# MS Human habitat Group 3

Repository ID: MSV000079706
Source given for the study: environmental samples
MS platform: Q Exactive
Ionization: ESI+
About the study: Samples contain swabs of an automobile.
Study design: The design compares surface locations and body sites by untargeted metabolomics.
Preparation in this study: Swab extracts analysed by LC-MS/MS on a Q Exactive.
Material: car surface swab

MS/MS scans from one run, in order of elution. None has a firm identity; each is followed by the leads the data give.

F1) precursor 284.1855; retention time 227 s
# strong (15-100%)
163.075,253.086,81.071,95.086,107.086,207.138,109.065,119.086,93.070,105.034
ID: Likely formula C15H22O4 ([M+NH4]+, ion C15H26NO4+). Estimated probability 0.81.

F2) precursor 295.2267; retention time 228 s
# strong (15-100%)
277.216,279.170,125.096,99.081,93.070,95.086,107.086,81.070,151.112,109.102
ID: Precursor loses H2O to 277.216. Fragment formulas: 277.216 C18H29O2+, 99.081 C6H11O+, 95.086 C7H11+, 93.070 C7H9+. Likely formula C18H30O3 ([M+H]+, ion C18H31O3+). Estimated probability 0.85.

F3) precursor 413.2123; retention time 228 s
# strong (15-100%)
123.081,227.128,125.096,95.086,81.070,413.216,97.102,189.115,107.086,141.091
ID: Small ions: 141.091 C8H13O2+, 107.086 C8H11+, 97.102 C7H13+, 95.086 C7H11+, 81.070 C6H9+. Formula candidates: C16H33N2O10+ (96% of fragment height). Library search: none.

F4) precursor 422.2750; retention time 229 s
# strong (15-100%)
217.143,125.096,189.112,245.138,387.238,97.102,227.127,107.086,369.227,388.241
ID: Precursor loses H2O + NH3 to 387.238. Ion formula probably C20H40NO8+.

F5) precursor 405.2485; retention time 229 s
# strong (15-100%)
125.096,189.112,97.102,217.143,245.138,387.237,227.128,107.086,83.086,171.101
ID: Precursor loses H2O to 387.237. Ion formula probably C20H37O8+.

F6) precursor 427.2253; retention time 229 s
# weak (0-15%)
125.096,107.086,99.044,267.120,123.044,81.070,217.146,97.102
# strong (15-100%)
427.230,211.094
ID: Small ions: 123.044 C7H7O2+, 107.086 C8H11+, 99.044 C5H7O2+, 97.102 C7H13+, 81.070 C6H9+. No formula scored well. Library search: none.

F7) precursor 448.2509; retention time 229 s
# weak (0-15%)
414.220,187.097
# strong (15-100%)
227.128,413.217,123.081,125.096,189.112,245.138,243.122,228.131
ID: No formula scored well. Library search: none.

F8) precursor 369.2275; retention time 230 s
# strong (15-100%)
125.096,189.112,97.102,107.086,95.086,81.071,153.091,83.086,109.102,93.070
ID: Small ions: 107.086 C8H11+, 97.102 C7H13+, 95.086 C7H11+, 83.086 C6H11+, 81.071 C6H9+. Formula candidates: C20H33O6+ (96% of fragment height). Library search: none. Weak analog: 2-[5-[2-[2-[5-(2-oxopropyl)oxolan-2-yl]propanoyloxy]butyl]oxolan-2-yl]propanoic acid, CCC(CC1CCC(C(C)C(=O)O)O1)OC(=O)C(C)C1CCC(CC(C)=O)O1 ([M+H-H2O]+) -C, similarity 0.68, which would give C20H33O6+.

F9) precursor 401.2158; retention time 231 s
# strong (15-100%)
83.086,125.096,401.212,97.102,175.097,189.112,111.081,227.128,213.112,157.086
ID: Small ions: 157.086 C8H13O3+, 111.081 C7H11O+, 97.102 C7H13+, 83.086 C6H11+. Formula candidates: C20H33O8+ (97% of fragment height). The first would be C20H32O8 as [M+H]+. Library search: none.

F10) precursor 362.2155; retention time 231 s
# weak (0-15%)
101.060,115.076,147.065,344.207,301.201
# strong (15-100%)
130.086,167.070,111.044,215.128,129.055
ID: Main product ions: 167.070 C9H11O3+, 130.086 C6H12NO2+. Likely formula C17H31NO7 ([M+H]+, ion C17H32NO7+). Estimated probability 0.81.

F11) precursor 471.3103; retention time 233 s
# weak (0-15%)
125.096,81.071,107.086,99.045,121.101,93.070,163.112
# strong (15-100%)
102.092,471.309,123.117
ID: Small ions: 123.117 C9H15+, 107.086 C8H11+, 102.092 C5H12NO+, 99.045 C5H7O2+, 81.071 C6H9+. No formula scored well. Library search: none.

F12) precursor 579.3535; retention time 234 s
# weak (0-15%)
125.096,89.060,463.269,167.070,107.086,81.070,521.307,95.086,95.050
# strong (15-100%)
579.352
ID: Ion formula probably C32H51O9+. This scan alone may not settle the call. Estimated probability 0.81.

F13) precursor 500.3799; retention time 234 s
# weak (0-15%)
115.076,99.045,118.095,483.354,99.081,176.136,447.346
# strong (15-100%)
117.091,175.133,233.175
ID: Likely PPG (8), CC(O)COC(C)COC(C)COC(C)COC(C)COC(C)COC(C)COC(C)CO (C24H50O9, [M+NH4]+). Likely class: Organooxygen compounds. Estimated probability 0.74.
Possible structures for C24H50O9 [M+NH4]+ (probability): PPG (8), CC(O)COC(C)COC(C)COC(C)COC(C)COC(C)COC(C)COC(C)CO (74%); OCCCOCCCOCCCOCCCOCCCOCCCOCCCOCCCO (5%); CC(O)COC(C)COC(C)COC(C)COCC(C)OCC(C)OCC(C)OCC(C)O (4%); none of these (17%)

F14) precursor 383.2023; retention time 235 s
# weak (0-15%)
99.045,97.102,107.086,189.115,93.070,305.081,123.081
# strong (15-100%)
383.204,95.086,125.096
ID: Small ions: 107.086 C8H11+, 99.045 C5H7O2+, 97.102 C7H13+, 95.086 C7H11+, 93.070 C7H9+. Formula candidates: C15H31N2O9+ (87% of fragment height). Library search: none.

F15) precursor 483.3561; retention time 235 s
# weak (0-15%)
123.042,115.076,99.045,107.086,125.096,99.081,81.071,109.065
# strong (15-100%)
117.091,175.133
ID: Small ions: 117.091 C6H13O2+, 115.076 C6H11O2+, 107.086 C8H11+, 99.081 C6H11O+, 99.045 C5H7O2+. Formula candidates: C23H52N2O6P+ (87% of fragment height). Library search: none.

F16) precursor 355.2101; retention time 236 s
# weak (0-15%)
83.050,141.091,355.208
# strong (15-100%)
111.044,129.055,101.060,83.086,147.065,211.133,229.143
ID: Ion formula probably C19H31O6+. Another ion of the same compound would help confirm this. Estimated probability 0.62.

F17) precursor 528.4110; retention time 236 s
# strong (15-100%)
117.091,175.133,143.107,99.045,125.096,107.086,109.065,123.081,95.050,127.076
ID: Likely formula C26H54O9 ([M+NH4]+, ion C26H58NO9+). This scan alone may not settle the call. Estimated probability 0.81.
Possible structures for C26H54O9 [M+NH4]+ (probability): CCOCC(C)OCC(C)OCC(C)OCC(C)OCC(C)OCC(C)OCC(C)OCC(C)O (19%); CCOC(C)COC(C)COC(C)COC(C)COC(C)COC(C)COC(C)COC(C)CO (12%); none of these (69%)

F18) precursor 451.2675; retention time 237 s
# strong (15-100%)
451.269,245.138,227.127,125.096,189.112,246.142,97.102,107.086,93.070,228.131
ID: Small ions: 107.086 C8H11+, 97.102 C7H13+, 93.070 C7H9+. No formula scored well. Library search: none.

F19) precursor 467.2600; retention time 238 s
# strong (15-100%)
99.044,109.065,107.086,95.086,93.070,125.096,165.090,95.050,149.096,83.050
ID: Small ions: 109.065 C7H9O+, 107.086 C8H11+, 99.044 C5H7O2+, 95.086 C7H11+, 93.070 C7H9+. Formula candidates: C20H39N2O10+ (95% of fragment height). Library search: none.

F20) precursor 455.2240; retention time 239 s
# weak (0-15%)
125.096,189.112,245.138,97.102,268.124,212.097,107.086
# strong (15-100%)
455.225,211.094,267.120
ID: Assigned ions: 267.120 C12H20NaO5+, 211.094 C9H16NaO4+, 189.112 C9H17O4+. Ion formula probably C21H36NaO9+.

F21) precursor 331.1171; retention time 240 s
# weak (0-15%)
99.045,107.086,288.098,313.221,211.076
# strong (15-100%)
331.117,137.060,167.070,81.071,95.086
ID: Likely formula C18H18O6 ([M+H]+, ion C18H19O6+). Estimated probability 0.79.

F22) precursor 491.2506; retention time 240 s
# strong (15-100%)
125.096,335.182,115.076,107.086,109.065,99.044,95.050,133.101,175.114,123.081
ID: Ion formula probably C24H35N4O7+. The call may need more than this one scan. Estimated probability 0.60.
Possible structures for C24H34N4O7 [M+H]+ (probability): CC(C)C(N)C(=O)NC(CCC(=O)O)C(=O)N1CCCC1C(=O)NC(Cc1ccccc1)C(=O)O (in silico) (11%); none of these (89%)

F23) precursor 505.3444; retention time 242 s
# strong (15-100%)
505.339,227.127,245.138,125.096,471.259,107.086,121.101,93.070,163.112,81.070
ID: Small ions: 163.112 C11H15O+, 107.086 C8H11+, 93.070 C7H9+, 81.070 C6H9+. No formula scored well. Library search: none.

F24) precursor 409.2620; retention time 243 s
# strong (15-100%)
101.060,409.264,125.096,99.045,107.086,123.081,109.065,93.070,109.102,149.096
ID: Small ions: 109.065 C7H9O+, 107.086 C8H11+, 101.060 C5H9O2+, 99.045 C5H7O2+, 93.070 C7H9+. Formula candidates: C20H41O6S+ (100% of fragment height). The first would be C20H40O6S as [M+H]+. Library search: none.

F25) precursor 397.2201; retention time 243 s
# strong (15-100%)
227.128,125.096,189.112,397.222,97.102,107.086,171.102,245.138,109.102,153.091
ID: Ion formula probably C21H33O7+. Another ion of the same compound would help confirm this. Estimated probability 0.63.

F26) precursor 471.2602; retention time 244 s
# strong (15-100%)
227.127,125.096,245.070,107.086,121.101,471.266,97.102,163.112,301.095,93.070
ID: Small ions: 163.112 C11H15O+, 107.086 C8H11+, 97.102 C7H13+, 93.070 C7H9+. No formula scored well. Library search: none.

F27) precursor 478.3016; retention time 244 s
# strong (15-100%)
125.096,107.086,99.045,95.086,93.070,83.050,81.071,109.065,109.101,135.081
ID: Ion formula probably C23H44NO9+. Estimated probability 0.58.

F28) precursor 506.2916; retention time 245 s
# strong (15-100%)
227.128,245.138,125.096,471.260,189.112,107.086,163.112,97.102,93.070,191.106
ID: Small ions: 107.086 C8H11+, 97.102 C7H13+, 93.070 C7H9+. Formula candidates: C28H44NO5S+ (90% of fragment height). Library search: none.

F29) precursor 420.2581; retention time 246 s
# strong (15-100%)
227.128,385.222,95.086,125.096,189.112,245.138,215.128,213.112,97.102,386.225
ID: Precursor loses H2O + NH3 to 385.222. Ion formula probably C20H38NO8+.

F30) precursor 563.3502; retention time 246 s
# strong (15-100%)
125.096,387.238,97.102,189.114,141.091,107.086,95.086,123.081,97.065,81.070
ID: Small ions: 141.091 C8H13O2+, 107.086 C8H11+, 97.102 C7H13+, 97.065 C6H9O+, 95.086 C7H11+. No formula scored well. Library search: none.

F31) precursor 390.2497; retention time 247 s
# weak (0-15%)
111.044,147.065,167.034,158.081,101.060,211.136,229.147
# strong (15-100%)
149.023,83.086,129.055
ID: Small ions: 158.081 C7H12NO3+, 129.055 C6H9O3+, 111.044 C6H7O2+, 101.060 C5H9O2+, 83.086 C6H11+. No formula scored well. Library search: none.

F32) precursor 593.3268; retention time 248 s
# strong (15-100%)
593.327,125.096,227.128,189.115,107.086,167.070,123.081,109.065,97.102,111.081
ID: Small ions: 111.081 C7H11O+, 109.065 C7H9O+, 107.086 C8H11+, 97.102 C7H13+. Formula candidates: C27H49N2O12+ (100% of fragment height). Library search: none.

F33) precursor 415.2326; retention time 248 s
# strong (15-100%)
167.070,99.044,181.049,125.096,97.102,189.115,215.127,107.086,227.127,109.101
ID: Ion formula probably C21H35O8+. This scan alone may not settle the call. Estimated probability 0.89.

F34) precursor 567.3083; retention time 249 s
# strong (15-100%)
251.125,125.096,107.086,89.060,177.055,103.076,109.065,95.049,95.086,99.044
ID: Small ions: 109.065 C7H9O+, 107.086 C8H11+, 103.076 C5H11O2+, 95.049 C6H7O+, 89.060 C4H9O2+. No formula scored well. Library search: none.
